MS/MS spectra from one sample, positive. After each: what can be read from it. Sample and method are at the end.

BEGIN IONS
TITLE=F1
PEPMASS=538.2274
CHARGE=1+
538.2271 100 C26H36NO11+ precursor
376.1748 29 C20H26NO6+
344.1476 3
307.1415 3
306.1329 34 C16H20NO5+
301.0584 1
299.0613 1
275.1152 4 C15H17NO4+•
220.0966 1 C12H14NO3+
END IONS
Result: Ion C26H36NO11+, likely [M+H]+ of C26H35NO11; structure open. Confidence 0.73. Eluted at 2.0 min.
Chance of each structure for C26H35NO11 [M+H]+: C=CC1C(OC2OC(CO)C(O)C(O)C2O)OC=C(C(=O)OC)C1C=CC1=CC=CN(CCCC(=O)O)C1 0.35; 6-O-Methyldeacetylisoipecoside, C=CC1C(OC2OC(CO)C(O)C(O)C2O)OC=C(C(=O)OC)C1CC1NCCc2cc(OC)c(O)cc21 0.05; C=CC1C(OC2OC(CO)C(O)C(O)C2O)OC=C(C(=O)OC)C1CC1NCCc2cc(O)c(OC)cc21 0.03; none of these 0.57

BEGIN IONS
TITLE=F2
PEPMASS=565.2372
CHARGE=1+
565.2386 70 C27H37N2O11+ precursor
547.2266 67 C27H35N2O10+
529.2170 100 C27H33N2O9+
497.7833 5
497.5421 6
434.0272 5
385.1744 23 C21H25N2O5+
374.7238 7
367.1639 69 C21H23N2O4+
349.1516 9
335.1389 14
297.1234 17 C17H17N2O3+
288.1329 5
286.7400 6
265.1332 16 C17H17N2O+
265.0970 13 C16H13N2O2+
166.0703 5 C5H12NO5+
160.0751 8 C10H10NO+
144.0811 12 C10H10N+
82.8971 7
82.8915 5
69.0338 5 C4H5O+
END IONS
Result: Tentative composition C27H37N2O11+. Confidence 0.71. Eluted at 2.0 min.

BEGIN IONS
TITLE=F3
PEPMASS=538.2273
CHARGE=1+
538.2275 100 C26H36NO11+ precursor
376.1746 31 C20H26NO6+
344.1485 3 C19H22NO5+
307.1405 4 C13H23O8+
306.1329 35 C16H20NO5+
275.1147 4 C15H17NO4+•
220.0966 1 C12H14NO3+
END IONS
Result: Ion C26H36NO11+, likely [M+H]+ of C26H35NO11; structure open. Confidence 0.73. Eluted at 1.9 min.
Chance of each structure for C26H35NO11 [M+H]+: C=CC1C(OC2OC(CO)C(O)C(O)C2O)OC=C(C(=O)OC)C1C=CC1=CC=CN(CCCC(=O)O)C1 0.35; 6-O-Methyldeacetylisoipecoside, C=CC1C(OC2OC(CO)C(O)C(O)C2O)OC=C(C(=O)OC)C1CC1NCCc2cc(OC)c(O)cc21 0.05; C=CC1C(OC2OC(CO)C(O)C(O)C2O)OC=C(C(=O)OC)C1CC1NCCc2cc(O)c(OC)cc21 0.03; none of these 0.57

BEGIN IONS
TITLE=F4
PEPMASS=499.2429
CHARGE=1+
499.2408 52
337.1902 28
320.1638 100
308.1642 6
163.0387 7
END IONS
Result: Losses from the precursor: C6H10O5 to 337.1902. Ranked ion formulas (unconfirmed): C27H35N2O7+ (89% of fragment height). Top candidate: [M+H]+ of C27H34N2O7. If C27H35N2O7+: fragments: 337.1902 C21H25N2O2+, 320.1638 C21H22NO2+, 308.1642 C20H22NO2+, 163.0387 C9H7O3+. Eluted at 2.0 min.

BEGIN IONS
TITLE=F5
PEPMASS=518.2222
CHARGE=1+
518.2222 56 C23H36NO12+ precursor
486.1958 4
356.1694 100 C17H26NO7+
338.1598 31 C17H24NO6+
324.1431 41 C16H22NO6+
320.1483 4 C17H22NO5+
306.1328 12 C16H20NO5+
288.1236 10
286.1282 6 C13H20NO6+
270.1115 4 C16H16NO3+
260.1288 4 C15H18NO3+
254.0999 4
236.0915 8 C12H14NO4+
203.0700 3
175.0750 3
130.0856 4
126.0548 6 C6H8NO2+
116.0712 3
98.0602 13 C5H8NO+
85.0289 4 C4H5O2+
END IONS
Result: Tentative composition C23H36NO12+. Confidence 0.51. Eluted at 2.0 min.

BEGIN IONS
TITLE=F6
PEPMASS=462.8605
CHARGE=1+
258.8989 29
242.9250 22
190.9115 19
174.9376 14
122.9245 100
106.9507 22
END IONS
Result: Reads as inorganic or metal-containing ion. Confidence 0.80. Eluted at 1.8 min.

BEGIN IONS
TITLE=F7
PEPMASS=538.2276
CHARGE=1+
538.2267 100 C26H36NO11+ precursor
495.6784 2
494.2916 2
494.2194 3
376.1750 30 C20H26NO6+
344.1479 2 C19H22NO5+
337.2303 2
332.1168 1
314.7384 1
307.1411 4
306.1326 39 C16H20NO5+
301.0573 2 C12H13O9+
299.0592 3
295.7214 1
275.1147 5 C15H17NO4+•
266.9541 2
230.8478 1
227.8073 2
99.9763 1
87.1012 1
END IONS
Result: Ion C26H36NO11+, likely [M+H]+ of C26H35NO11; structure open. Confidence 0.71. Eluted at 2.1 min.
Chance of each structure for C26H35NO11 [M+H]+: C=CC1C(OC2OC(CO)C(O)C(O)C2O)OC=C(C(=O)OC)C1C=CC1=CC=CN(CCCC(=O)O)C1 0.34; 6-O-Methyldeacetylisoipecoside, C=CC1C(OC2OC(CO)C(O)C(O)C2O)OC=C(C(=O)OC)C1CC1NCCc2cc(OC)c(O)cc21 0.05; C=CC1C(OC2OC(CO)C(O)C(O)C2O)OC=C(C(=O)OC)C1CC1NCCc2cc(O)c(OC)cc21 0.03; none of these 0.58

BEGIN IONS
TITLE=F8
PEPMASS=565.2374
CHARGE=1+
565.2380 69 C27H37N2O11+ precursor
547.2264 54 C27H35N2O10+
535.5542 3
529.2168 100 C27H33N2O9+
475.1982 7 C25H31O9+
385.1750 20 C21H25N2O5+
367.1642 67 C21H23N2O4+
353.1495 5 C20H21N2O4+
349.1538 9
335.1387 13
299.1384 5 C17H19N2O3+
297.1241 16 C17H17N2O3+
283.1082 7 C16H15N2O3+
265.1321 15 C14H19NO4+•
265.0965 12 C16H13N2O2+
165.0542 12 C9H9O3+
160.0754 12 C10H10NO+
144.0806 9 C10H10N+
END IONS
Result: Tentative composition C27H37N2O11+. Confidence 0.71. Eluted at 2.0 min.

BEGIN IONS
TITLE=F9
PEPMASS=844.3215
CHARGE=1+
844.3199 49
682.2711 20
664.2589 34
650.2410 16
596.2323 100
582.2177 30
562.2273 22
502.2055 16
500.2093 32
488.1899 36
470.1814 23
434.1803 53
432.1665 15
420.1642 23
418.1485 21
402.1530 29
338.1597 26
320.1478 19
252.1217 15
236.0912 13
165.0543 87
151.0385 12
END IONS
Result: Losses from the precursor: C6H10O5 to 682.2711, C6H12O6 to 664.2589. Eluted at 2.0 min.

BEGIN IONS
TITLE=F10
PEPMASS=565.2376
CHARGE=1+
565.2387 59 C27H37N2O11+ precursor
547.2283 66 C27H35N2O10+
533.1445 6
529.2170 100 C27H33N2O9+
475.1993 7
385.1726 24 C15H29O11+
367.1647 79 C21H23N2O4+
335.1372 12 C17H21NO6+•
299.1378 6 C17H19N2O3+
297.1220 15 C14H19NO6+•
283.1109 7 C21H15O+
266.2764 4
265.1324 19 C17H17N2O+
265.0971 14 C16H13N2O2+
165.0544 9 C9H9O3+
160.0749 11 C10H10NO+
144.0807 8 C10H10N+
135.1767 4
115.1065 4
87.0470 5
64.0393 4 CH6NO2+
59.8919 4
END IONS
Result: Tentative composition C27H37N2O11+. Confidence 0.71. Eluted at 2.0 min.

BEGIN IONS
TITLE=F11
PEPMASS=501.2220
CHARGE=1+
501.2223 100 C26H33N2O8+ precursor
469.1959 38 C25H29N2O7+
339.1688 13 C17H25NO6+•
337.3570 2
307.1438 10 C19H19N2O2+
279.1491 2 C18H19N2O+
272.2910 1
70.0657 3 C4H8N+
62.9751 1
END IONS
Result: Ion C26H33N2O8+, likely [M+H]+ of C26H32N2O8; structure open. A better scan would help confirm this. Confidence 0.80. Eluted at 2.1 min.

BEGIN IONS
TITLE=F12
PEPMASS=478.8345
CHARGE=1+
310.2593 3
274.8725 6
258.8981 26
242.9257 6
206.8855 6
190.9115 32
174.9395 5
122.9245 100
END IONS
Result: Reads as inorganic or metal-containing ion. Confidence 0.80. Eluted at 1.8 min.

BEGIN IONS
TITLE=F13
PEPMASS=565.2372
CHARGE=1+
565.2383 40 C27H37N2O11+ precursor
557.7190 5
547.2266 57 C27H35N2O10+
529.2185 100 C27H33N2O9+
529.1449 8
475.1964 6 C25H31O9+
385.1722 25 C15H29O11+
367.1643 60 C21H23N2O4+
353.1512 6 C20H21N2O4+
349.1555 6
335.1382 16 C17H21NO6+•
299.1373 10
297.1223 19 C17H17N2O3+
283.1069 6 C16H15N2O3+
265.1331 19 C17H17N2O+
265.0971 12 C16H13N2O2+
166.1168 5
165.0561 7
160.0753 8 C10H10NO+
144.0807 8 C10H10N+
END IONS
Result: Tentative composition C27H37N2O11+. Confidence 0.71. Eluted at 2.1 min.

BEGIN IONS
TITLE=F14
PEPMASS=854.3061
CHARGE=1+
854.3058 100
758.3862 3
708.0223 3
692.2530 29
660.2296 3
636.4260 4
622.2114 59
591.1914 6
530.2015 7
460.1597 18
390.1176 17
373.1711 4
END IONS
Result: Losses from the precursor: C6H10O5 to 692.2530, C12H20O10 to 530.2015. Eluted at 1.9 min.

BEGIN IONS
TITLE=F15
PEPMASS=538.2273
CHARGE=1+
538.2273 100 C26H36NO11+ precursor
456.7072 2
376.1744 32 C20H26NO6+
344.1489 3 C19H22NO5+
307.1400 5 C13H23O8+
306.1330 41 C16H20NO5+
275.1151 5 C15H17NO4+•
220.0971 1
END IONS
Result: Ion C26H36NO11+, likely [M+H]+ of C26H35NO11; structure open. Confidence 0.73. Eluted at 2.0 min.
Chance of each structure for C26H35NO11 [M+H]+: C=CC1C(OC2OC(CO)C(O)C(O)C2O)OC=C(C(=O)OC)C1C=CC1=CC=CN(CCCC(=O)O)C1 0.35; 6-O-Methyldeacetylisoipecoside, C=CC1C(OC2OC(CO)C(O)C(O)C2O)OC=C(C(=O)OC)C1CC1NCCc2cc(OC)c(O)cc21 0.05; C=CC1C(OC2OC(CO)C(O)C(O)C2O)OC=C(C(=O)OC)C1CC1NCCc2cc(O)c(OC)cc21 0.03; none of these 0.57

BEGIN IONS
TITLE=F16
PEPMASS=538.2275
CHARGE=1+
538.2272 100 C26H36NO11+ precursor
376.1744 30 C20H26NO6+
344.1483 4 C19H22NO5+
307.1412 4 C16H21NO5+•
306.1330 39 C16H20NO5+
275.1147 4
220.0959 2 C12H14NO3+
END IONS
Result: Ion C26H36NO11+, likely [M+H]+ of C26H35NO11; structure open. Confidence 0.73. Eluted at 2.0 min.
Chance of each structure for C26H35NO11 [M+H]+: C=CC1C(OC2OC(CO)C(O)C(O)C2O)OC=C(C(=O)OC)C1C=CC1=CC=CN(CCCC(=O)O)C1 0.35; 6-O-Methyldeacetylisoipecoside, C=CC1C(OC2OC(CO)C(O)C(O)C2O)OC=C(C(=O)OC)C1CC1NCCc2cc(OC)c(O)cc21 0.05; C=CC1C(OC2OC(CO)C(O)C(O)C2O)OC=C(C(=O)OC)C1CC1NCCc2cc(O)c(OC)cc21 0.03; none of these 0.57

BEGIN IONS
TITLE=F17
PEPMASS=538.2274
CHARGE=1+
538.2272 100 C26H36NO11+ precursor
494.2201 2
376.1745 32 C20H26NO6+
344.1477 3
307.1403 5 C13H23O8+
306.1331 42 C16H20NO5+
299.0614 1
275.1147 4
220.0970 2 C12H14NO3+
END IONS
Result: Ion C26H36NO11+, likely [M+H]+ of C26H35NO11; structure open. Confidence 0.73. Eluted at 2.0 min.
Chance of each structure for C26H35NO11 [M+H]+: C=CC1C(OC2OC(CO)C(O)C(O)C2O)OC=C(C(=O)OC)C1C=CC1=CC=CN(CCCC(=O)O)C1 0.35; 6-O-Methyldeacetylisoipecoside, C=CC1C(OC2OC(CO)C(O)C(O)C2O)OC=C(C(=O)OC)C1CC1NCCc2cc(OC)c(O)cc21 0.05; C=CC1C(OC2OC(CO)C(O)C(O)C2O)OC=C(C(=O)OC)C1CC1NCCc2cc(O)c(OC)cc21 0.03; none of these 0.57

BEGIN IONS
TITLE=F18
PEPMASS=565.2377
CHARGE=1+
565.2380 66 C27H37N2O11+ precursor
547.2264 47 C27H35N2O10+
529.2169 100 C27H33N2O9+
475.2003 5
385.1758 22 C21H25N2O5+
367.1642 69 C21H23N2O4+
353.1489 8 C20H21N2O4+
349.1534 5
335.1388 10
299.1381 6 C17H19N2O3+
297.1227 19 C17H17N2O3+
289.2084 3
283.1075 6 C16H15N2O3+
265.1323 9
265.0972 13 C16H13N2O2+
165.0543 10 C9H9O3+
160.0752 10 C10H10NO+
144.0804 8 C10H10N+
82.8983 3
END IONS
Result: Tentative composition C27H37N2O11+. Confidence 0.71. Eluted at 2.0 min.

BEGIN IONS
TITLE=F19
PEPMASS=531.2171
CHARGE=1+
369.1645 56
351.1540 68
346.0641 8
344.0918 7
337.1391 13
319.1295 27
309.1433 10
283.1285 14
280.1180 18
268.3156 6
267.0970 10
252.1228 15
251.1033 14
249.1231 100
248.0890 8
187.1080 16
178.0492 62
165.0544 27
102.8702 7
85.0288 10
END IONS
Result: Losses from the precursor: C6H10O5 to 369.1645, C6H12O6 to 351.1540. By mass alone: 85.0288 C4H5O2+. Ranked ion formulas (unconfirmed): C23H35N2O12+ (91% of fragment height). Eluted at 2.0 min.

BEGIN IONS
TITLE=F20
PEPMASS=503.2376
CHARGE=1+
503.2394 100 C26H35N2O8+ precursor
485.2307 14 C26H33N2O7+
471.2092 7
341.1853 86 C20H25N2O3+
324.1586 9 C20H22NO3+
323.1744 26 C20H23N2O2+
306.1496 4 C20H20NO2+
END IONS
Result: Ion C26H35N2O8+, likely [M+H]+ of C26H34N2O8; structure open. Confidence 0.84. Eluted at 2.0 min.

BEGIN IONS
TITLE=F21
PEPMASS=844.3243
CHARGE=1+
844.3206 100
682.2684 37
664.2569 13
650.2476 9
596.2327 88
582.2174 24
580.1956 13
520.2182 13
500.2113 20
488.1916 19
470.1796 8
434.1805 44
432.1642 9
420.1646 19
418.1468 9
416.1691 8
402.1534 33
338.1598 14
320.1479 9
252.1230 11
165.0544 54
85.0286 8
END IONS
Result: Losses from the precursor: C12H20O10 to 520.2182. By mass alone: 85.0286 C4H5O2+. Eluted at 1.9 min.

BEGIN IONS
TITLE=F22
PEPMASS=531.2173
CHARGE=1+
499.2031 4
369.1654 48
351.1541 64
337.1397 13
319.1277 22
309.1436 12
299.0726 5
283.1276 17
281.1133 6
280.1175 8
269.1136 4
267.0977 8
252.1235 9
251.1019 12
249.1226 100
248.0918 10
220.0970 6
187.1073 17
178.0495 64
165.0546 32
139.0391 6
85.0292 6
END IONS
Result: Losses from the precursor: C6H10O5 to 369.1654, C6H12O6 to 351.1541. By mass alone: 139.0391 C7H7O3+, 85.0292 C4H5O2+. Ranked ion formulas (unconfirmed): C23H35N2O12+ (100% of fragment height). Eluted at 2.0 min.

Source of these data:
Sample origin: Catharanthus roseus
Acquired on: Orbitrap Fusion
Study design: Survey of n-butanol extracts of many plant species and tissues (leaf, stem, flower) collected from a botanical garden, analysed by LC-MS/MS for plant peptides and metabolites. Each species and tissue is mostly a single extract, so the design does not support matched comparisons.
Setting: botanical garden, adult live plants
Material: leaf
Dataset: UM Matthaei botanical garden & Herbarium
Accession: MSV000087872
